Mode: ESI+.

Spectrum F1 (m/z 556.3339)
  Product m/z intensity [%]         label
       86.096            23     C5H12N+
      185.092            15  C8H13N2O3+
      213.088            19  C9H13N2O4+
      213.126            26
      215.140            89 C10H19N2O3+
      330.174            25
      553.333            14
      554.271            15
      554.308            21
      556.337           100 C26H46N5O8+ precursor
Result: C26H46N5O8+; most likely C26H45N5O8 as [M+H]+. No structure assigned. Class: Polypeptides. This scan alone may not settle the call. It comes off at 2.9 min.
Candidates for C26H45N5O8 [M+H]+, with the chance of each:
- CCC(C)C(N)C(=O)NC(C(=O)NC(CC(=O)O)C(=O)N1CCCC1C(=O)NC(C(=O)O)C(C)C)C(C)CC (in silico) 6%
- CCC(C)C(NC(=O)C(N)CC(C)C)C(=O)NC(CC(=O)O)C(=O)N1CCCC1C(=O)NC(C(=O)O)C(C)C (in silico) 4%
- CC(C)CC(N)C(=O)NC(CC(C)C)C(=O)NC(CC(=O)O)C(=O)N1CCCC1C(=O)NC(C(=O)O)C(C)C (in silico) 3%
- something else 87%

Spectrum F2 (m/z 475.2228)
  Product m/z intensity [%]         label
       86.095             4
      120.079             7
      171.077            11  C7H11N2O3+
      219.084             5   C13H15OS+
      229.155           100 C11H21N2O3+
      230.158            11
      429.216             4
      457.218             5
      473.257             6
      475.221            11 C20H35N4O7S+ precursor
Result: C20H35N4O7S+; most likely C20H34N4O7S as [M+H]+. No structure assigned. It comes off at 2.9 min.
Candidates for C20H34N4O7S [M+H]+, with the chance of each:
- CCC(C)C(NC(=O)C1CCCN1C(=O)C(CCSC)NC(=O)C(N)CC(=O)O)C(=O)O (in silico) 9%
- CSCCC(NC(=O)C(N)CC(=O)O)C(=O)N1CCCC1C(=O)NC(CC(C)C)C(=O)O (in silico) 4%
- something else 87%

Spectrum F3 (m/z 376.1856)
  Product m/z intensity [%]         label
       86.097             6     C5H12N+
      116.071            11   C5H10NO2+
      129.102             4   C6H13N2O+
      136.073             5
      233.119             3   C14H17O3+
      237.165             4     C18H21+
      245.135             6
      279.134            16 C14H19N2O4+
      374.159             4
      376.185           100 C19H26N3O5+ precursor
Result: C19H26N3O5+; most likely C19H25N3O5 as [M+H]+. No structure assigned. This scan alone may not settle the call. It comes off at 2.9 min.

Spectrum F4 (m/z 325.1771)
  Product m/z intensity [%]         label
       83.083            10
       86.096            37     C5H12N+
      126.092           100    C7H12NO+
      164.071             9   C9H10NO2+
      165.064             9
      257.250             9
      266.118             8
      283.030            10
      310.157             9
      325.179            39 C16H25N2O5+ precursor
Result: Ion formula probably C16H25N2O5+. This scan alone may not settle the call. It comes off at 2.9 min.

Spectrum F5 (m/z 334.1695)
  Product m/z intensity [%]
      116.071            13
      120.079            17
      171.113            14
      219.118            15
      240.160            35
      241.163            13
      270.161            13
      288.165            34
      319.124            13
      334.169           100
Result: Ion formula C15H28NO5S+; adduct and structure open. This scan alone may not settle the call. It comes off at 2.9 min.

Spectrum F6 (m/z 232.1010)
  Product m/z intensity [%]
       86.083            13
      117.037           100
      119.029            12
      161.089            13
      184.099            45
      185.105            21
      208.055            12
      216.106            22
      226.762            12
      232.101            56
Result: Ion formula C10H18NO3S+; adduct and structure open. This scan alone may not settle the call. It comes off at 3.0 min.

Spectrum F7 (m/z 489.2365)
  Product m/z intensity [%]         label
      116.073            42
      120.082            55     C8H10N+
      136.074            38
      181.104            41
      209.092            46 C10H13N2O3+
      263.145            75    C19H19O+
      344.180            49 C15H26N3O6+
      471.225            55 C24H31N4O6+
      486.272            46
      489.233           100 C24H33N4O7+ precursor
Result: Ion formula probably C24H33N4O7+. It comes off at 3.0 min.

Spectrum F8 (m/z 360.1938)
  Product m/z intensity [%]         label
       86.097            30     C5H12N+
      116.071           100   C5H10NO2+
      120.082            66     C8H10N+
      167.122            22
      183.092            27   C12H11N2+
      213.121            34
      215.124            59
      243.116            44 C11H19N2O2S+
      245.122            38  C12H21O3S+
      345.188            28
Result: Ion formula probably C16H30N3O4S+. This scan alone may not settle the call. It comes off at 3.0 min.
Candidates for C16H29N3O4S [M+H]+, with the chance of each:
- Met-Pro-Ile, CCC(C)C(NC(=O)C1CCCN1C(=O)C(N)CCSC)C(=O)O 24%
- Met-Pro-Leu, CSCCC(N)C(=O)N1CCCC1C(=O)NC(CC(C)C)C(=O)O 5%
- something else 71%

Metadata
Sample origin: Mus musculus
Acquired on: maXis
Run details: time: 11 months; genotype: Iga knockout; treatment: high-fat diet; material: feces; health: obese no IgA; antibiotics: none; method: reverse phase C18, ESI positive, maXis Impact HD; extract: ethanol-water (9:1); strain: C57Bl/6
Study: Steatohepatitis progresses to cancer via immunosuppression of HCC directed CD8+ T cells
